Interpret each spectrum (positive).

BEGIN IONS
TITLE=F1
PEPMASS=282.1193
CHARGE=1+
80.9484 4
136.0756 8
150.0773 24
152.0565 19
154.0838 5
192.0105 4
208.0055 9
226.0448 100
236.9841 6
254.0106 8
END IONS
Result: Losses from the precursor: C5H8O4 to 150.0773. Fragments with one fitting formula: 150.0773 C6H8N5+, 136.0756 C8H10NO+. tR 0.3 min.

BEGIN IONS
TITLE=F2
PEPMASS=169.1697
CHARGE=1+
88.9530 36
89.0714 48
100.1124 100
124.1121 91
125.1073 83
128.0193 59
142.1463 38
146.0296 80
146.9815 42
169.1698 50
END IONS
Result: Best ion formula, uncertain: C10H21N2+. This spectrum alone may not be enough to confirm it. tR 8.8 min.

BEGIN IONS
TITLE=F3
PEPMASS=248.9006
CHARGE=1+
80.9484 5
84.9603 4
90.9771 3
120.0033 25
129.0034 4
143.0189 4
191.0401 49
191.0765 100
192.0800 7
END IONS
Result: Likely inorganic or metal-containing ion. A better scan would help confirm this. tR 0.2 min.

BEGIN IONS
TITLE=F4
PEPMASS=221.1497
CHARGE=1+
97.0764 54 C5H9N2+
109.0763 43 C6H9N2+
110.0715 54 C5H8N3+
111.0919 49 C6H11N2+
112.0871 100 C5H10N3+
136.0868 56 C7H10N3+ (loss of C3H7N3)
137.0821 45 C6H9N4+ (loss of C4H8N2)
138.1025 74 C7H12N3+ (loss of C3H5N3)
177.1132 49
179.0925 37
END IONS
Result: Likely formula C10H16N6 ([M+H]+, ion C10H17N6+). tR 8.0 min.

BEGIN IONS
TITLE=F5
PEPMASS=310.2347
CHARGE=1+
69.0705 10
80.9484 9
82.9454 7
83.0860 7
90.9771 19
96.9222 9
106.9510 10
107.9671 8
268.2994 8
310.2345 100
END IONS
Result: Ion formula C16H33NNaO3+; adduct and structure open. Another ion of the same compound would help confirm this. tR 4.8 min.

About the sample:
Source: Homo sapiens
MS platform: Q Exactive
Material: blood plasma
Project: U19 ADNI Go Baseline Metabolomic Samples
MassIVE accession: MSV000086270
